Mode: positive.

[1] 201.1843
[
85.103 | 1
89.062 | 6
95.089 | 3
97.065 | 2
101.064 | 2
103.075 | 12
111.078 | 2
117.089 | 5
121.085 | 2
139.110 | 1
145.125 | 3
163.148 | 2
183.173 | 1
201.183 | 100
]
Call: Ion formula C12H25O2+; adduct and structure open. This scan alone may not settle the call. RT 6.3 min.

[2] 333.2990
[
89.058 | 16
97.103 | 6 C7H13+
99.118 | 8 C7H15+
105.031 | 4
107.071 | 7 C4H11O3+
133.084 | 12
149.010 | 4
149.061 | 17
151.098 | 100 C6H15O4+
152.094 | 7
183.203 | 5
240.268 | 4
298.182 | 4
333.301 | 29 C19H41O4+ (precursor)
]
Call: Likely formula C19H40O4 ([M+H]+, ion C19H41O4+). Confidence 0.81. RT 6.8 min.
Structure candidates for C19H40O4 [M+H]+, most likely first: 2-[2-(2-tridecoxyethoxy)ethoxy]ethanol, CCCCCCCCCCCCCOCCOCCOCCO 45%; 2-[2-[2-(2-pentyloctoxy)ethoxy]ethoxy]ethanol, CCCCCCC(CCCCC)COCCOCCOCCO 4%; 2-[2-(2-tridecan-6-yloxyethoxy)ethoxy]ethanol, CCCCCCCC(CCCCC)OCCOCCOCCO 3%; not listed 48%

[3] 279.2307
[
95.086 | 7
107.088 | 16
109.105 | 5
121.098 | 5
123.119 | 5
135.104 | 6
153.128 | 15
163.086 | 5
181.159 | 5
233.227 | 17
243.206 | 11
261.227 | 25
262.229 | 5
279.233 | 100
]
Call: Best ion formula, uncertain: C18H31O2+. RT 6.4 min.

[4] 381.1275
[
105.072 | 7
112.092 | 4
195.093 | 5
239.150 | 4
256.216 | 4
261.064 | 17
261.110 | 100
262.078 | 7
262.112 | 12
263.107 | 5 C18H15O2+
309.142 | 6
363.313 | 20
379.209 | 4
381.128 | 92 C20H22NaO6+ (precursor)
]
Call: Best ion formula, uncertain: C20H22NaO6+. This scan alone may not settle the call. Confidence 0.83. RT 6.3 min.

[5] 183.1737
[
81.073 | 26
85.079 | 22
85.102 | 37 C6H13+
95.085 | 100 C7H11+
96.938 | 17
97.100 | 17 C7H13+
98.105 | 18
109.057 | 27
109.101 | 33 C8H13+
115.108 | 21
121.100 | 23 C9H13+
123.108 | 23
165.160 | 18
183.175 | 68 C12H23O+ (precursor)
]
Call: Likely formula C12H22O ([M+H]+, ion C12H23O+). Confidence 0.82. RT 6.2 min.
Structure candidates for C12H22O [M+H]+, most likely first: Geosmin, CC1CCCC2(C)CCCCC12O 39%; not listed 61%

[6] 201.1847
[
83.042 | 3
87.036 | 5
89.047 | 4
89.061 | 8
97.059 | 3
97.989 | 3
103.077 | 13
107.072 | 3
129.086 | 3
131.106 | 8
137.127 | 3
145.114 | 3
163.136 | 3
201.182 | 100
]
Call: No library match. Formula candidates: C12H25O2+ (score 0.28, explains 33%). Low-mass fragments fit 103.077 C5H11O2+, 89.061 C4H9O2+. Possible markers: 89.061 (polyethylene glycol unit). RT 6.3 min.

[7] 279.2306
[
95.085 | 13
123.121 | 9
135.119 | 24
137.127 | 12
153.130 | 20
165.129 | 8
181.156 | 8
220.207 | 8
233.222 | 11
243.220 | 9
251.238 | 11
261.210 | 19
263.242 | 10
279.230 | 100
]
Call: Best ion formula, uncertain: C18H31O2+. RT 6.4 min.

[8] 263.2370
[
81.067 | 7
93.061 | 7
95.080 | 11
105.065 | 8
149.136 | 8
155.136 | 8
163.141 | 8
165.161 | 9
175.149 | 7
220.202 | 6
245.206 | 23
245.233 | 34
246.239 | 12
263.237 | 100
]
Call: Ion formula C18H31O+; adduct and structure open. This scan alone may not settle the call. RT 6.2 min.

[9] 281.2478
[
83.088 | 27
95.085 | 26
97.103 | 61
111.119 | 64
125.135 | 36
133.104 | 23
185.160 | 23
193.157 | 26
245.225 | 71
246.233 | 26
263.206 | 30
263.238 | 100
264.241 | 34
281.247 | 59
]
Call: Ion formula C18H33O2+; adduct and structure open. This scan alone may not settle the call. Much of the strong signal is not assigned to this ion. RT 6.2 min.

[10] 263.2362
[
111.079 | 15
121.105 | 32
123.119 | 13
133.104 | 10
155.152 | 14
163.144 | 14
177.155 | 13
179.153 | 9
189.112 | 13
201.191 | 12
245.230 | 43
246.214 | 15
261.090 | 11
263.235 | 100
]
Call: Best ion formula, uncertain: C18H31O+. Much of the strong signal is not assigned to this ion. RT 6.2 min.

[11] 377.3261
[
89.062 | 5
107.070 | 4 C4H11O3+
111.124 | 3
125.132 | 3 C9H17+
127.150 | 4
133.088 | 19
151.077 | 3
177.109 | 6
195.124 | 73 C8H19O5+
217.103 | 3
275.143 | 3
363.304 | 3
375.259 | 3
377.325 | 100 C21H45O5+ (precursor)
]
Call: Likely formula C21H44O5 ([M+H]+, ion C21H45O5+). This scan alone may not settle the call. Confidence 0.89. RT 6.6 min.
Structure candidates for C21H44O5 [M+H]+, most likely first: 2-[2-[2-(2-tridecoxyethoxy)ethoxy]ethoxy]ethanol, CCCCCCCCCCCCCOCCOCCOCCOCCO 31%; 1-[2-[2-[2-(2-pentoxyethoxy)ethoxy]ethoxy]ethoxy]octane, CCCCCCCCOCCOCCOCCOCCOCCCCC 4%; 2-[2-[2-(2-tridecan-6-yloxyethoxy)ethoxy]ethoxy]ethanol, CCCCCCCC(CCCCC)OCCOCCOCCOCCO 3%; 2-[2-[2-(2-tridecan-7-yloxyethoxy)ethoxy]ethoxy]ethanol, CCCCCCC(CCCCCC)OCCOCCOCCOCCO 3%; 2-[2-[2-(2-tridecan-5-yloxyethoxy)ethoxy]ethoxy]ethanol, CCCCCCCCC(CCCC)OCCOCCOCCOCCO 3%; not listed 56%

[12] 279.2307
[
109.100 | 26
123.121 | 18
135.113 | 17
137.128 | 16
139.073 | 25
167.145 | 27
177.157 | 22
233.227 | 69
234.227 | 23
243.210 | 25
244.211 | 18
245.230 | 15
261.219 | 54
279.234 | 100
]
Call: Ion formula C18H31O2+; adduct and structure open. RT 6.5 min.

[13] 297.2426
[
95.079 | 13
109.099 | 14
123.116 | 8 C9H15+
137.128 | 7
155.108 | 6 C9H15O2+
161.137 | 8
167.142 | 9 C11H19O+
223.167 | 7 C14H23O2+
251.233 | 7
261.213 | 10
277.210 | 8
279.229 | 100 C18H31O2+
280.237 | 13
297.241 | 35 C18H33O3+ (precursor)
]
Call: Best ion formula, uncertain: C18H33O3+. Confidence 0.80. RT 6.3 min.

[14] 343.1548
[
105.034 | 12 C7H5O+
163.075 | 100 C10H11O2+
164.079 | 12
]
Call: [M+H]+ of C20H22O5; best candidate, uncertain: Di(propylene glycol) dibenzoate, CC(COCC(C)OC(=O)c1ccccc1)OC(=O)c1ccccc1. Likely class: Benzene and substituted derivatives. Confidence 0.61. RT 6.8 min.
Structure candidates for C20H22O5 [M+H]+, most likely first: Di(propylene glycol) dibenzoate, CC(COCC(C)OC(=O)c1ccccc1)OC(=O)c1ccccc1 61%; 2-(2-benzoyloxypropoxy)propyl benzoate, CC(COC(=O)c1ccccc1)OCC(C)OC(=O)c1ccccc1 11%; 3-(3-benzoyloxypropoxy)propyl benzoate, O=C(OCCCOCCCOC(=O)c1ccccc1)c1ccccc1 10%; 2-(1-benzoyloxypropan-2-yloxy)propyl benzoate, CC(COC(=O)c1ccccc1)OC(C)COC(=O)c1ccccc1 9%; not listed 9%

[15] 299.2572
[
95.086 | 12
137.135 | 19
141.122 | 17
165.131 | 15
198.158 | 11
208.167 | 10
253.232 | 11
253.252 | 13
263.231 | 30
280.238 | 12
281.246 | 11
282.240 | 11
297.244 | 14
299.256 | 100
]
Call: Best ion formula, uncertain: C18H35O3+. RT 6.6 min.

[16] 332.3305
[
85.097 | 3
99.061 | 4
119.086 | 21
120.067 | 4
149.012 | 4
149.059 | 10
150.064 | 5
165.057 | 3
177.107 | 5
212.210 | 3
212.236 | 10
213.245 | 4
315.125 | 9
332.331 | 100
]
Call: Best ion formula, uncertain: C23H42N+. RT 6.4 min.

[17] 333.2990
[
89.062 | 23
91.058 | 14
97.102 | 6 C7H13+
113.134 | 6 C8H17+
133.069 | 7
149.061 | 20
151.066 | 10
151.096 | 100 C6H15O4+
183.210 | 9 C13H27+
240.225 | 6
240.273 | 12
241.256 | 6
313.263 | 6
333.301 | 60 C19H41O4+ (precursor)
]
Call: Likely formula C19H40O4 ([M+H]+, ion C19H41O4+). Confidence 0.86. RT 6.7 min.
Structure candidates for C19H40O4 [M+H]+, most likely first: 2-[2-(2-tridecoxyethoxy)ethoxy]ethanol, CCCCCCCCCCCCCOCCOCCOCCO 45%; 2-[2-[2-(2-pentyloctoxy)ethoxy]ethoxy]ethanol, CCCCCCC(CCCCC)COCCOCCOCCO 4%; 2-[2-(2-tridecan-6-yloxyethoxy)ethoxy]ethanol, CCCCCCCC(CCCCC)OCCOCCOCCO 4%; 2-[2-(2-tridecan-5-yloxyethoxy)ethoxy]ethanol, CCCCCCCCC(CCCC)OCCOCCOCCO 3%; not listed 44%

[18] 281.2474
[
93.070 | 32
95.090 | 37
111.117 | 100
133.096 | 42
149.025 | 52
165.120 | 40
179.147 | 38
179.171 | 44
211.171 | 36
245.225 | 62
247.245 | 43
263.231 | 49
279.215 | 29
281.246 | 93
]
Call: Best ion formula, uncertain: C18H33O2+. Much of the strong signal is not assigned to this ion. RT 6.3 min.

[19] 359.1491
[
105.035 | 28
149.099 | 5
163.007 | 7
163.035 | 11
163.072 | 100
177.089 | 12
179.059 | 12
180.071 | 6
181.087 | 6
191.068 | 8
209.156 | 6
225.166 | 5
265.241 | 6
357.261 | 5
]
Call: Ion formula C20H23O6+; adduct and structure open. This scan alone may not settle the call. Much of the strong signal is not assigned to this ion. RT 6.3 min.

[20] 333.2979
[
85.101 | 9 C6H13+
89.062 | 16
90.052 | 6
91.021 | 7
91.050 | 7
99.117 | 7 C7H15+
133.093 | 8
149.059 | 24
151.070 | 15
151.096 | 100 C6H15O4+
152.102 | 14
183.211 | 6 C13H27+
240.283 | 8
333.300 | 42 C19H41O4+ (precursor)
]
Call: Best ion formula, uncertain: C19H41O4+. Likely class: Organooxygen compounds. Confidence 0.59. RT 6.8 min.
Structure candidates for C19H40O4 [M+H]+, most likely first: 2-[2-(2-tridecoxyethoxy)ethoxy]ethanol, CCCCCCCCCCCCCOCCOCCOCCO 48%; not listed 52%

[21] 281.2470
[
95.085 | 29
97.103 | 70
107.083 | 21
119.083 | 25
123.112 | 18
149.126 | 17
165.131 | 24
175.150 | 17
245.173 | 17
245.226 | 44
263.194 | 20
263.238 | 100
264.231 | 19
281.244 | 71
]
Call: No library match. Formula candidates: C18H33O2+ (score 0.82, explains 39%). If right, neutral C18H32O2, [M+H]+. Assuming C18H33O2+: assigned ions: 263.238 C18H31O+, 245.226 C18H29+, 97.103 C7H13+, 95.085 C7H11+. Neutral losses: H2O to 263.238, 2 H2O to 245.226. RT 6.8 min.

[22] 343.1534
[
105.035 | 11 C7H5O+ benzoyl
159.010 | 2
159.029 | 5 C6H7O5+
163.076 | 100 C10H11O2+
164.077 | 15
215.091 | 3
299.285 | 2
341.280 | 5
]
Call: Likely Di(propylene glycol) dibenzoate, CC(COCC(C)OC(=O)c1ccccc1)OC(=O)c1ccccc1 (C20H22O5, [M+H]+). This scan alone may not settle the call. Confidence 0.77. RT 6.7 min.
Structure candidates for C20H22O5 [M+H]+, most likely first: Di(propylene glycol) dibenzoate, CC(COCC(C)OC(=O)c1ccccc1)OC(=O)c1ccccc1 77%; 2-(2-benzoyloxypropoxy)propyl benzoate, CC(COC(=O)c1ccccc1)OCC(C)OC(=O)c1ccccc1 5%; not listed 18%

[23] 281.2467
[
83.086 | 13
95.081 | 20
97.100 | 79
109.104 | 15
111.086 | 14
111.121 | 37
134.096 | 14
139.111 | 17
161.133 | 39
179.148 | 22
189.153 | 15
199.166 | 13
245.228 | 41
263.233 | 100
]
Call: Ion formula C18H33O2+; adduct and structure open. RT 6.2 min.

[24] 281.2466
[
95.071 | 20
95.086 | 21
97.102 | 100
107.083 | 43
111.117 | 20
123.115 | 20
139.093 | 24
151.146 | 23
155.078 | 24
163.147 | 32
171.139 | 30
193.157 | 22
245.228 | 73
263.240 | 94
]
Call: Ion formula C18H33O2+; adduct and structure open. Much of the strong signal is not assigned to this ion. RT 6.1 min.

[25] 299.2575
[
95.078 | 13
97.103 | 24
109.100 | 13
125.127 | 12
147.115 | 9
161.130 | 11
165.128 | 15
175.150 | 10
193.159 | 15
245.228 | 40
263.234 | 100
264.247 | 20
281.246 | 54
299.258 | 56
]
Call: Ion formula C18H35O3+; adduct and structure open. RT 6.8 min.

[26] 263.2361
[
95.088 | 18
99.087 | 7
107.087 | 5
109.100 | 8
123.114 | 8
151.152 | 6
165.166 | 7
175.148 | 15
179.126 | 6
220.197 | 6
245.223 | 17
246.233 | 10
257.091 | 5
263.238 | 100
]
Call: Best ion formula, uncertain: C18H31O+. RT 6.2 min.

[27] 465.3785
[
85.103 | 7
89.061 | 15
133.065 | 18 C9H9O+
133.087 | 40
177.112 | 38
178.127 | 8
183.217 | 10
225.116 | 8
239.153 | 8
283.178 | 48 C12H27O7+
284.163 | 7
315.284 | 10
463.306 | 17
465.378 | 100 C25H53O7+ (precursor)
]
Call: Likely formula C25H52O7 ([M+H]+, ion C25H53O7+). Likely class: Organooxygen compounds. Confidence 0.78. RT 6.7 min.
Structure candidates for C25H52O7 [M+H]+, most likely first: CCCCCCCCCCCCCOCCOCCOCCOCCOCCOCCO 31%; CCCCCCCCOCCOCCOCCOCCOCCOCCOCCCCC 9%; CCCCCCCOCCOCCOCCOCCOCCOCCOCCCCCC 8%; CCCCCCCC(CCCCC)OCCOCCOCCOCCOCCOCCO 4%; CCCCCCCCCCCCCCOCCOCCOCCOCCOCC(O)CO 3%; not listed 45%

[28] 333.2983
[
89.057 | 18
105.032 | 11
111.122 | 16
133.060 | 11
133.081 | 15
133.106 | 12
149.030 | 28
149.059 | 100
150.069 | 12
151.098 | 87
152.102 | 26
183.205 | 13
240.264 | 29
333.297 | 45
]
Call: Best ion formula, uncertain: C19H41O4+. RT 6.8 min.

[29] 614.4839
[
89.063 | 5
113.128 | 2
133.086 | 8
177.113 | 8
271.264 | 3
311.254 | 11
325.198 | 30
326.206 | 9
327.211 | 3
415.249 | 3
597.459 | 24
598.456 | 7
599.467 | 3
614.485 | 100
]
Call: Best ion formula, uncertain: C31H68NO10+. This scan alone may not settle the call. RT 6.7 min.

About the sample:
Organism or sample type: Homo sapiens
Instrument: maXis
Sample: clinical group: deceased; material: skin swab; treatment: decomposition of donor body outdoors; method: reverse phase C18, positive ESI, maXis II; extract: 80% methanol
Study: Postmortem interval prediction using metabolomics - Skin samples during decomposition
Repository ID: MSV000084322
